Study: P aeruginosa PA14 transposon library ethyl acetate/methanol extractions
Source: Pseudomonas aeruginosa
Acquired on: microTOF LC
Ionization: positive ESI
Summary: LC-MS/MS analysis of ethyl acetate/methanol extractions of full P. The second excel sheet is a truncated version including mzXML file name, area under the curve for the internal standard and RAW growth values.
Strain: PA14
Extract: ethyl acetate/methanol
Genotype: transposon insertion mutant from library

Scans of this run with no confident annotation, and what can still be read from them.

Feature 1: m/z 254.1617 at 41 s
peakList = [(98.058,8),(100.078,2),(122.097,2),(125.071,9,"C6H9N2O+"),(166.128,3),(167.117,19,"C9H15N2O+ loss of C2H5N3O"),(194.127,6,"C10H16N3O+ loss of CH4N2O"),(195.113,100,"C10H15N2O2+ loss of CH5N3"),(196.113,11),(198.922,3),(234.951,10),(254.160,4,"C11H20N5O2+ (precursor)")]
ID: Tentatively Verpacamide A, NC(N)=NCCCC1NC(=O)C2CCCN2C1=O or a related isomer (C11H19N5O2, [M+H]+).
Possible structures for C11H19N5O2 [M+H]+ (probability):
Verpacamide A, NC(N)=NCCCC1NC(=O)C2CCCN2C1=O (0.66)
something else (0.34)

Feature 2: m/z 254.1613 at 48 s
peakList = [(98.060,15,"C5H8NO+"),(110.072,8,"C5H8N3+"),(122.092,7,"C3H12N3O2+"),(125.069,21),(138.964,8),(145.001,6),(152.102,6),(153.062,7),(167.125,17),(184.071,6),(194.124,13),(195.113,100,"C10H15N2O2+ loss of CH5N3"),(196.119,17),(234.946,21)]
ID: Best ion formula, uncertain: C11H20N5O2+. This scan alone may not settle the call.
Possible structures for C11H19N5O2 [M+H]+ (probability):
Verpacamide A, NC(N)=NCCCC1NC(=O)C2CCCN2C1=O (0.21)
something else (0.79)

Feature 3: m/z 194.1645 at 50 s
peakList = [(84.081,13,"C5H10N+"),(86.945,4),(106.063,8),(120.080,5,"C8H10N+ loss of C3H10N2"),(121.089,22),(122.093,13),(134.079,7),(148.106,8),(149.107,45,"C9H13N2+ loss of C2H7N"),(177.137,100,"C11H17N2+ loss of NH3"),(178.149,8),(179.150,4),(192.149,4),(194.167,48,"C11H20N3+ (precursor)")]
ID: Best ion formula, uncertain: C11H20N3+.

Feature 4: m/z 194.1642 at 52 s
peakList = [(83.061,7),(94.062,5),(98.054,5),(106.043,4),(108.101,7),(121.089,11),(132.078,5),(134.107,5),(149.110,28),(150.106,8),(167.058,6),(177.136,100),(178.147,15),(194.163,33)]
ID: Best ion formula, uncertain: C11H20N3+.

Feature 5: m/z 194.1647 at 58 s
peakList = [(70.067,7,"C4H8N+"),(94.069,6),(100.059,9),(122.093,8),(123.087,8),(145.086,10),(149.106,37,"C9H13N2+ loss of C2H7N"),(150.109,9),(154.073,8),(160.113,7),(161.130,8),(177.137,100,"C11H17N2+ loss of NH3"),(178.139,19),(194.164,85,"C11H20N3+ (precursor)")]
ID: Best ion formula, uncertain: C11H20N3+.

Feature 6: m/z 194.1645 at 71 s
peakList = [(120.079,7,"C8H10N+ loss of C3H10N2"),(121.091,9),(138.941,15),(149.108,20,"C9H13N2+ loss of C2H7N"),(150.111,7),(151.089,9),(168.064,9),(177.137,100,"C11H17N2+ loss of NH3"),(178.140,10),(194.164,97,"C11H20N3+ (precursor)")]
ID: Best ion formula, uncertain: C11H20N3+. This scan alone may not settle the call.

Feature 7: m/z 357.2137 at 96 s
peakList = [(70.061,12),(84.042,16),(86.097,15,"C5H12N+"),(130.048,19),(147.074,22),(183.147,17,"C10H19N2O+"),(188.071,9,"C11H10NO2+"),(204.016,11),(210.161,9,"C11H20N3O+"),(215.125,12),(227.094,14),(244.128,100,"C10H18N3O4+"),(247.112,9),(248.939,11)]
ID: Likely formula C16H28N4O5 ([M+H]+, ion C16H29N4O5+). This scan alone may not settle the call.
Possible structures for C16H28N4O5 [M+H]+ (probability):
Ile-Pro-Gln, CCC(C)C(N)C(=O)N1CCCC1C(=O)NC(CCC(N)=O)C(=O)O (0.10)
Leu-Pro-Gln, CC(C)CC(N)C(=O)N1CCCC1C(=O)NC(CCC(N)=O)C(=O)O (0.07)
something else (0.83)

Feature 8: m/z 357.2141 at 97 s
peakList = [(70.061,12),(85.048,9),(97.066,9,"C6H9O+"),(118.062,8,"C3H8N3O2+"),(130.052,12),(147.076,55,"C5H11N2O3+"),(178.076,9),(185.180,7),(203.979,7),(226.087,6),(229.106,8,"C11H17O5+"),(244.130,100,"C10H18N3O4+"),(245.126,20),(247.132,10)]
ID: Tentatively Ile-Pro-Gln, CCC(C)C(N)C(=O)N1CCCC1C(=O)NC(CCC(N)=O)C(=O)O or a related isomer (C16H28N4O5, [M+H]+).
Possible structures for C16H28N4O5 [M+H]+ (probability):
Ile-Pro-Gln, CCC(C)C(N)C(=O)N1CCCC1C(=O)NC(CCC(N)=O)C(=O)O (0.38)
Leu-Pro-Gln, CC(C)CC(N)C(=O)N1CCCC1C(=O)NC(CCC(N)=O)C(=O)O (0.20)
something else (0.42)

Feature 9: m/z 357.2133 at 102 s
peakList = [(70.063,12),(84.043,8,"C4H6NO+"),(86.093,6),(116.076,6),(130.050,18,"C5H8NO3+"),(147.078,33,"C5H11N2O3+"),(183.146,15),(185.160,8),(195.084,5),(227.102,18,"C10H15N2O4+"),(228.104,5),(241.146,4,"C14H17N4+"),(244.129,100,"C10H18N3O4+"),(245.133,10)]
ID: Tentatively Ile-Pro-Gln, CCC(C)C(N)C(=O)N1CCCC1C(=O)NC(CCC(N)=O)C(=O)O or a related isomer (C16H28N4O5, [M+H]+).
Possible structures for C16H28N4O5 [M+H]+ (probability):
Ile-Pro-Gln, CCC(C)C(N)C(=O)N1CCCC1C(=O)NC(CCC(N)=O)C(=O)O (0.38)
Leu-Pro-Gln, CC(C)CC(N)C(=O)N1CCCC1C(=O)NC(CCC(N)=O)C(=O)O (0.20)
something else (0.42)

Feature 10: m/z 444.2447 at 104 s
peakList = [(140.070,39,"C7H10NO2+"),(184.110,12),(185.094,21,"C8H13N2O3+"),(185.159,19),(186.096,12),(202.117,26,"C8H16N3O3+"),(212.102,17,"C9H14N3O3+"),(213.093,25,"C14H13O2+"),(215.136,100),(216.139,37),(230.115,91,"C9H16N3O4+"),(231.116,22),(244.127,16),(316.193,13)]
ID: Likely formula C19H33N5O7 ([M+H]+, ion C19H34N5O7+). This scan alone may not settle the call.

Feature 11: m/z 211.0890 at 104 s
peakList = [(110.070,12),(118.069,5),(129.099,4),(146.039,5),(156.071,4),(163.958,4),(168.070,51),(179.072,4),(181.074,6,"C12H9N2+ loss of CH2O"),(182.079,8),(183.090,35,"C12H11N2+ loss of CO"),(196.062,31),(197.072,11,"C12H9N2O+ loss of CH2"),(211.086,100,"C13H11N2O+ (precursor)")]
ID: [M+H]+ of C13H10N2O, probably Pyocyanin, C[n+]1c2ccccc2nc2c([O-])cccc21.
Possible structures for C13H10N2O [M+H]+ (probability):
Pyocyanin, C[n+]1c2ccccc2nc2c([O-])cccc21 (0.86)
something else (0.14)

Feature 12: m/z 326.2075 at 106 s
peakList = [(70.063,18,"C4H8N+"),(71.062,6,"C3H7N2+"),(86.095,20,"C5H12N+"),(100.040,8,"C4H6NO2+"),(116.069,19,"C5H10NO2+"),(154.073,7),(183.156,10),(206.097,7),(213.125,100,"C10H17N2O3+"),(214.123,20,"C14H16NO+"),(215.125,9),(235.127,6),(244.096,7),(249.060,7)]
ID: Best ion formula, uncertain: C16H28N3O4+.
Possible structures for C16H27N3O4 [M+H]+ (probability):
Ile-Pro-Pro, CCC(C)C(N)C(=O)N1CCCC1C(=O)N1CCCC1C(=O)O (0.38)
Leu-Pro-Pro, CC(C)CC(N)C(=O)N1CCCC1C(=O)N1CCCC1C(=O)O (0.13)
something else (0.49)

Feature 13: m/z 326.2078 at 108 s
peakList = [(70.064,16,"C4H8N+"),(84.081,8,"C5H10N+"),(86.094,10),(98.061,5,"C5H8NO+"),(116.069,8,"C5H10NO2+"),(120.079,5,"C8H10N+"),(164.024,4),(166.055,5),(174.109,5),(183.147,6,"C10H19N2O+"),(213.124,100,"C10H17N2O3+"),(214.127,21),(229.152,5,"C11H21N2O3+ loss of C5H7NO"),(314.021,5)]
ID: Tentatively Ile-Pro-Pro, CCC(C)C(N)C(=O)N1CCCC1C(=O)N1CCCC1C(=O)O or a related isomer (C16H27N3O4, [M+H]+). Likely class: Polypeptides.
Possible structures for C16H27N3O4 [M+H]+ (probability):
Ile-Pro-Pro, CCC(C)C(N)C(=O)N1CCCC1C(=O)N1CCCC1C(=O)O (0.34)
Leu-Pro-Pro, CC(C)CC(N)C(=O)N1CCCC1C(=O)N1CCCC1C(=O)O (0.30)
something else (0.36)

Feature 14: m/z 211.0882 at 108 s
peakList = [(81.040,5),(94.044,3),(110.072,7),(155.080,3),(168.067,75),(169.072,15),(181.079,3),(182.082,5),(183.092,28,"C12H11N2+ loss of CO"),(184.091,7),(193.086,5),(196.062,29),(197.067,9),(211.086,100,"C13H11N2O+ (precursor)")]
ID: [M+H]+ of C13H10N2O, probably Pyocyanin, C[n+]1c2ccccc2nc2c([O-])cccc21. Likely class: Diazanaphthalenes.
Possible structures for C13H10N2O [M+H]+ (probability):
Pyocyanin, C[n+]1c2ccccc2nc2c([O-])cccc21 (0.87)
something else (0.13)

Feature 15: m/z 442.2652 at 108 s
peakList = [(86.097,4),(133.063,4),(169.141,4),(173.130,4,"C8H17N2O2+"),(185.163,11),(196.056,3),(211.138,3),(213.088,19,"C9H13N2O4+"),(214.088,4),(215.143,4),(227.110,4),(230.114,100,"C9H16N3O4+"),(231.120,8),(244.130,20,"C10H18N3O4+")]
ID: Likely formula C20H35N5O6 ([M+H]+, ion C20H36N5O6+).
Possible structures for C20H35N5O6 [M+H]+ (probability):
CCC(C)C(N)C(=O)NC(C(=O)N1CCCC1C(=O)NC(CC(N)=O)C(=O)O)C(C)C (in silico) (0.10)
CC(C)CC(N)C(=O)NC(C(=O)N1CCCC1C(=O)NC(CC(N)=O)C(=O)O)C(C)C (in silico) (0.05)
something else (0.85)

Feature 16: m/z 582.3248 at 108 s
peakList = [(84.045,7,"C4H6NO+"),(129.101,60),(215.140,100,"C10H19N2O3+"),(216.145,22),(226.113,7,"C5H16N5O5+"),(240.132,39),(254.152,7),(343.231,20),(351.177,15),(368.194,10,"C16H26N5O5+"),(465.255,11),(483.252,12,"C21H35N6O7+ loss of C5H9NO"),(565.316,10),(582.325,33,"C26H44N7O8+ (precursor)")]
ID: Likely formula C26H43N7O8 ([M+H]+, ion C26H44N7O8+). This scan alone may not settle the call.
Possible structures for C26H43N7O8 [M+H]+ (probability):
CC(C)C(NC(=O)C1CCCN1C(=O)C(CCCCN)NC(=O)C(CCC(N)=O)NC(=O)C1CCC(=O)N1)C(=O)O (in silico) (0.14)
something else (0.86)

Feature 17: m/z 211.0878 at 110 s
peakList = [(110.072,4),(142.054,1),(167.058,2),(168.068,68),(169.070,8),(181.074,4,"C12H9N2+ loss of CH2O"),(182.086,2),(183.091,27,"C12H11N2+ loss of CO"),(184.092,3),(192.069,1),(196.062,36),(197.069,7,"C12H9N2O+ loss of CH2"),(211.087,100,"C13H11N2O+ (precursor)")]
ID: [M+H]+ of C13H10N2O, probably Pyocyanin, C[n+]1c2ccccc2nc2c([O-])cccc21.
Possible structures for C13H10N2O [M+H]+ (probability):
Pyocyanin, C[n+]1c2ccccc2nc2c([O-])cccc21 (0.89)
something else (0.11)

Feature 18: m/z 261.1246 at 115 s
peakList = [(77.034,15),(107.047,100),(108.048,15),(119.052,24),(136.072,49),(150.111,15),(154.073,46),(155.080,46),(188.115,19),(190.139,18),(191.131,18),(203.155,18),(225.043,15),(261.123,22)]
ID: Tentatively cyclo(tyrosyl-prolyl), O=C1NC(Cc2ccc(O)cc2)C(=O)N2CCCC12 or a related isomer (C14H16N2O3, [M+H]+).

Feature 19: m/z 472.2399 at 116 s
peakList = [(180.115,28),(181.099,100,"C9H13N2O2+"),(182.105,13),(183.112,31,"C9H15N2O2+"),(191.134,13),(208.106,80),(209.098,30,"C15H13O+"),(211.136,13),(227.095,14,"C12H11N4O+"),(229.120,40),(261.125,35),(345.179,13),(355.156,27),(454.228,48,"C20H32N5O7+ loss of H2O")]
ID: Likely formula C20H33N5O8 ([M+H]+, ion C20H34N5O8+). This scan alone may not settle the call.

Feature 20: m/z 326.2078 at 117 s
peakList = [(70.066,30,"C4H8N+"),(86.098,8,"C5H12N+"),(110.132,7),(116.071,26,"C5H10NO2+"),(146.032,12),(166.068,9),(181.088,9,"C10H13O3+"),(183.148,7,"C10H19N2O+"),(196.154,7),(203.079,8),(213.126,100),(214.130,12),(215.143,9,"C15H19O+"),(317.157,7)]
ID: Tentatively Ile-Pro-Pro, CCC(C)C(N)C(=O)N1CCCC1C(=O)N1CCCC1C(=O)O or a related isomer (C16H27N3O4, [M+H]+).
Possible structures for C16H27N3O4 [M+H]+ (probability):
Ile-Pro-Pro, CCC(C)C(N)C(=O)N1CCCC1C(=O)N1CCCC1C(=O)O (0.33)
Leu-Pro-Pro, CC(C)CC(N)C(=O)N1CCCC1C(=O)N1CCCC1C(=O)O (0.30)
something else (0.37)

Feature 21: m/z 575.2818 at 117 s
peakList = [(120.081,16,"C8H10N+"),(156.077,17,"C6H10N3O2+"),(187.108,13,"C8H15N2O3+"),(197.119,19),(215.135,17),(216.095,22),(217.133,83,"C13H17N2O+"),(226.120,29,"C10H16N3O3+"),(244.123,20,"C5H18N5O6+"),(245.133,80),(312.194,18),(331.165,46),(428.211,100),(429.220,15)]
ID: Tentatively NC(=O)CCC(NC(=O)C1CCCN1C(=O)C1CCCN1C(=O)C(N)Cc1ccccc1)C(=O)NC(CO)C(=O)O or a related isomer (C27H38N6O8, [M+H]+). This scan alone may not settle the call.
Possible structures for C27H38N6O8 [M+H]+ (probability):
NC(=O)CCC(NC(=O)C1CCCN1C(=O)C1CCCN1C(=O)C(N)Cc1ccccc1)C(=O)NC(CO)C(=O)O (0.63)
something else (0.37)

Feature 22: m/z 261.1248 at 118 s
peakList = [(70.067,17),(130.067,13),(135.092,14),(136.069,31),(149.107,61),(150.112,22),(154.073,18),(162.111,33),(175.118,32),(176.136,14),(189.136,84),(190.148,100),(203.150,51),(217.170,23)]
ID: Best ion formula, uncertain: C14H17N2O3+. This scan alone may not settle the call. Much of the strong signal is not assigned to this ion.

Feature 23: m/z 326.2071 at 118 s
peakList = [(110.065,5),(116.076,7),(129.101,8,"C6H13N2O+"),(162.071,6),(170.087,6),(172.055,7),(183.153,7),(198.141,6),(208.097,7,"C11H14NO3+"),(211.142,8,"C11H19N2O2+"),(213.123,100,"C10H17N2O3+"),(214.122,15,"C14H16NO+"),(229.155,13,"C11H21N2O3+ loss of C5H7NO"),(261.144,7)]
ID: Likely formula C16H27N3O4 ([M+H]+, ion C16H28N3O4+).
Possible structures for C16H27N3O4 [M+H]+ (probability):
Ile-Pro-Pro, CCC(C)C(N)C(=O)N1CCCC1C(=O)N1CCCC1C(=O)O (0.43)
Leu-Pro-Pro, CC(C)CC(N)C(=O)N1CCCC1C(=O)N1CCCC1C(=O)O (0.16)
something else (0.41)

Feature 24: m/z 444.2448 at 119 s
peakList = [(70.065,10,"C4H8N+"),(102.058,4),(130.060,8,"C4H8N3O2+"),(147.077,29,"C5H11N2O3+"),(166.047,6,"C3H8N3O5+"),(173.131,24,"C13H17+"),(193.131,5),(195.076,5,"C9H11N2O3+"),(215.141,6),(226.106,6),(227.100,24,"C5H15N4O6+"),(231.097,10,"C9H15N2O5+"),(244.128,100,"C10H18N3O4+"),(245.131,16)]
ID: Likely formula C19H33N5O7 ([M+H]+, ion C19H34N5O7+). This scan alone may not settle the call.
Possible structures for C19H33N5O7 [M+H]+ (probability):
CC(C)C(NC(=O)C(N)C(C)O)C(=O)N1CCCC1C(=O)NC(CCC(N)=O)C(=O)O (in silico) (0.06)
CCC(C)C(NC(=O)C(N)CO)C(=O)N1CCCC1C(=O)NC(CCC(N)=O)C(=O)O (in silico) (0.04)
something else (0.90)

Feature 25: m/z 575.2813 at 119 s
peakList = [(70.065,16,"C4H8N+"),(120.081,38,"C8H10N+"),(126.054,19,"C6H8NO2+"),(215.137,18),(216.098,14,"C8H14N3O4+"),(217.132,67),(226.122,35,"C15H16NO+"),(244.139,24,"C9H18N5O3+"),(245.128,40,"C14H17N2O2+"),(246.132,13),(314.145,26,"C12H20N5O5+"),(331.161,56),(428.214,100),(429.216,26)]
ID: Best ion formula, uncertain: C27H39N6O8+.
Possible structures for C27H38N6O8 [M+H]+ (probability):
NC(=O)CCC(NC(=O)C1CCCN1C(=O)C1CCCN1C(=O)C(N)Cc1ccccc1)C(=O)NC(CO)C(=O)O (0.21)
something else (0.79)

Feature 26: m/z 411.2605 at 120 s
peakList = [(70.063,6),(72.082,5,"C4H10N+"),(116.070,23,"C5H10NO2+"),(171.149,10,"C9H19N2O+"),(199.144,4),(213.125,100,"C10H17N2O3+"),(214.128,12)]
ID: Likely CC(C)C(N)C(=O)NC(C(=O)N1CCCC1C(=O)N1CCCC1C(=O)O)C(C)C or a close isomer (C20H34N4O5, [M+H]+). Likely class: Polypeptides.
Possible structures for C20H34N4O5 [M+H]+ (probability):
CC(C)C(N)C(=O)NC(C(=O)N1CCCC1C(=O)N1CCCC1C(=O)O)C(C)C (0.76)
something else (0.24)

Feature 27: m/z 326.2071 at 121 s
peakList = [(70.064,7,"C4H8N+"),(116.070,19,"C5H10NO2+"),(124.037,5),(129.104,5,"C6H13N2O+"),(154.073,5),(162.111,5,"C7H16NO3+"),(181.091,6),(183.147,8,"C10H19N2O+"),(185.115,6),(191.072,5),(213.125,100,"C10H17N2O3+"),(214.122,10,"C14H16NO+"),(229.154,13,"C11H21N2O3+ loss of C5H7NO"),(271.063,5)]
ID: Likely formula C16H27N3O4 ([M+H]+, ion C16H28N3O4+).
Possible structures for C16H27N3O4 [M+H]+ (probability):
Ile-Pro-Pro, CCC(C)C(N)C(=O)N1CCCC1C(=O)N1CCCC1C(=O)O (0.34)
Leu-Pro-Pro, CC(C)CC(N)C(=O)N1CCCC1C(=O)N1CCCC1C(=O)O (0.32)
something else (0.34)

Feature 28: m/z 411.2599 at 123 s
peakList = [(70.060,15),(116.070,9,"C5H10NO2+"),(130.043,5),(157.102,5,"C12H13+"),(171.148,6,"C9H19N2O+"),(175.103,5),(197.132,5,"C15H17+"),(213.124,100,"C10H17N2O3+"),(214.128,30),(215.149,5,"C9H19N4O2+"),(216.126,4),(234.151,4,"C14H20NO2+"),(251.153,5),(384.137,5)]
ID: Tentatively CC(C)C(N)C(=O)NC(C(=O)N1CCCC1C(=O)N1CCCC1C(=O)O)C(C)C or a related isomer (C20H34N4O5, [M+H]+). This scan alone may not settle the call.
Possible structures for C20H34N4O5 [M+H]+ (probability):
CC(C)C(N)C(=O)NC(C(=O)N1CCCC1C(=O)N1CCCC1C(=O)O)C(C)C (0.54)
something else (0.46)

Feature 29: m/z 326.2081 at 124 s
peakList = [(70.064,12,"C4H8N+"),(84.040,6),(86.095,9,"C5H12N+"),(98.061,9,"C5H8NO+"),(116.070,22,"C5H10NO2+"),(153.133,5),(183.150,13,"C10H19N2O+"),(198.123,4,"C9H16N3O2+"),(211.139,6),(213.125,100,"C10H17N2O3+"),(214.127,10),(215.137,5,"C10H19N2O3+"),(229.154,15,"C11H21N2O3+ loss of C5H7NO"),(269.157,4)]
ID: Tentatively Ile-Pro-Pro, CCC(C)C(N)C(=O)N1CCCC1C(=O)N1CCCC1C(=O)O or a related isomer (C16H27N3O4, [M+H]+). Likely class: Polypeptides.
Possible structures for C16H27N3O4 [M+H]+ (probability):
Ile-Pro-Pro, CCC(C)C(N)C(=O)N1CCCC1C(=O)N1CCCC1C(=O)O (0.37)
Leu-Pro-Pro, CC(C)CC(N)C(=O)N1CCCC1C(=O)N1CCCC1C(=O)O (0.30)
something else (0.33)
